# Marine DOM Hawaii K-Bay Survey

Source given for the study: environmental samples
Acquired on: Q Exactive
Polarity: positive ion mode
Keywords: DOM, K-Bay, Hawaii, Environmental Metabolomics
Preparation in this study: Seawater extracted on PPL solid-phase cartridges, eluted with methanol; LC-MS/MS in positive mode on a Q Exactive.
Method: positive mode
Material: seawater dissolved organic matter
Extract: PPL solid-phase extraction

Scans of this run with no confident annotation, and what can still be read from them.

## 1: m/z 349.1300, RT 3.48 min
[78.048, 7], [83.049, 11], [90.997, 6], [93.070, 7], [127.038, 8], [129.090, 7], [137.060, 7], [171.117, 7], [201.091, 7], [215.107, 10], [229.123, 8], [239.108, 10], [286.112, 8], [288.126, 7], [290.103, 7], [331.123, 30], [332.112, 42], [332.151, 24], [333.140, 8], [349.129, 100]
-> Ion formula probably C18H21O7+. A better scan would help confirm this.

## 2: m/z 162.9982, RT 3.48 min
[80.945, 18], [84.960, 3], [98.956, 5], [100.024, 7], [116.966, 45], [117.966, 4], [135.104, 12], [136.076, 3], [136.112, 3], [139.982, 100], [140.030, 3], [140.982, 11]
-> Likely inorganic or metal-containing ion. Estimated probability 0.80.

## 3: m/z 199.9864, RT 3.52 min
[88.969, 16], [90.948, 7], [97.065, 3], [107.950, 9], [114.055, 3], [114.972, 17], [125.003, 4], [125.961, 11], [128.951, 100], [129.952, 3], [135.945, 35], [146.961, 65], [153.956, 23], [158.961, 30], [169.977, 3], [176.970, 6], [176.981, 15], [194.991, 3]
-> Likely inorganic or metal-containing ion. Estimated probability 0.80.

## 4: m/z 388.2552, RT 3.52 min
[87.044, 5] "C4H7O2+", [89.060, 100] "C4H9O2+ from *CCOCCO", [125.060, 3], [133.064, 3], [133.086, 58] "C6H13O3+ from *CCOCCOCCO", [163.074, 3], [175.111, 3], [177.112, 21] "C8H17O4+ from *CCOCCOCCOCCO", [179.070, 3], [188.906, 3], [205.084, 3], [224.873, 3], [233.082, 3], [247.097, 4], [261.113, 5], [289.106, 6], [293.100, 4], [307.117, 18], [317.104, 4], [317.137, 4], [335.111, 18], [335.148, 5], [353.085, 5], [353.124, 13], [371.130, 4], [371.229, 25] "C16H35O9+ (loss of NH3)", [380.733, 3]
-> Likely Octaethylene glycol, OCCOCCOCCOCCOCCOCCOCCOCCO (C16H34O9, [M+NH4]+). Class: Organooxygen compounds. Estimated probability 0.87.
Possible structures for C16H34O9 [M+NH4]+ (probability): Octaethylene glycol, OCCOCCOCCOCCOCCOCCOCCOCCO, p=0.87 | other, p=0.13

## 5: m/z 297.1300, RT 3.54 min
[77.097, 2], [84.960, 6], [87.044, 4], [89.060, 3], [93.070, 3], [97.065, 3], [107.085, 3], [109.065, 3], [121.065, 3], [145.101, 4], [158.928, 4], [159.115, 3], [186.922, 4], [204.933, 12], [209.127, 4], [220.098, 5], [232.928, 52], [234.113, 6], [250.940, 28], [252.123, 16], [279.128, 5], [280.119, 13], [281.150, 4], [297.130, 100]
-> Likely inorganic or metal-containing ion. A better scan would help confirm this. Estimated probability 0.78.

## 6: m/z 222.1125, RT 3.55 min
[91.054, 13] "C7H7+ (loss of C5H9NO3)", [105.070, 2], [107.085, 2], [109.064, 3] "C7H9O+ (loss of C5H7NO2)", [118.041, 2], [119.049, 46] "C8H7O+ (loss of C4H9NO2)", [119.085, 3] "C9H11+ (loss of C3H5NO3)", [120.053, 3], [121.065, 2], [133.064, 3] "C9H9O+ (loss of C3H7NO2)", [133.101, 3] "C10H13+ (loss of C2H3NO3)", [135.044, 13] "C8H7O2+ (loss of C4H9NO)", [149.023, 12] "C8H5O3+ (loss of C4H11N)", [149.059, 2] "C9H9O2+ (loss of C3H7NO)", [149.096, 3] "C10H13O+ (loss of C2H3NO2)", [159.081, 3] "C11H11O+ (loss of CH5NO2)", [163.039, 26] "C9H7O3+ (loss of C3H9N)", [163.075, 13] "C10H11O2+ (loss of C2H5NO)", [163.112, 3] "C11H15O+ (loss of CHNO2)", [164.042, 4], [176.981, 51], [177.089, 3], [177.103, 4], [177.127, 3], [178.123, 39] "C11H16NO+ (loss of CO2)", [179.126, 3], [194.991, 8], [199.996, 54], [200.053, 2], [204.101, 4] "C12H14NO2+ (loss of H2O)", [204.138, 5], [205.098, 3], [205.122, 3], [222.112, 100] "precursor"
-> Ion formula probably C12H16NO3+. Estimated probability 0.69.

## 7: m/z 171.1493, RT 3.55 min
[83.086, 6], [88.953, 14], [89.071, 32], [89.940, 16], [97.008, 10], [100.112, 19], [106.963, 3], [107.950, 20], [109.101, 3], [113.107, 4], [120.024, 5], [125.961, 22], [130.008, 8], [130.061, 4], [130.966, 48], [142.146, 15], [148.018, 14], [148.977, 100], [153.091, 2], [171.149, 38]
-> Ion C9H19N2O+, likely [M+H]+ of C9H18N2O; structure open. Much of the strong signal is not assigned to this ion.

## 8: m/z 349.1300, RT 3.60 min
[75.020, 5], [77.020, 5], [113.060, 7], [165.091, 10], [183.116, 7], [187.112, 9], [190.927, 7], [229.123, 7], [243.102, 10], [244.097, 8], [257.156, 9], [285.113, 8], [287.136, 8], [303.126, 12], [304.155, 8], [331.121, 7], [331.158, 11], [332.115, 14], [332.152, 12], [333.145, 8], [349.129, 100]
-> Ion formula probably C18H21O7+. A better scan would help confirm this.
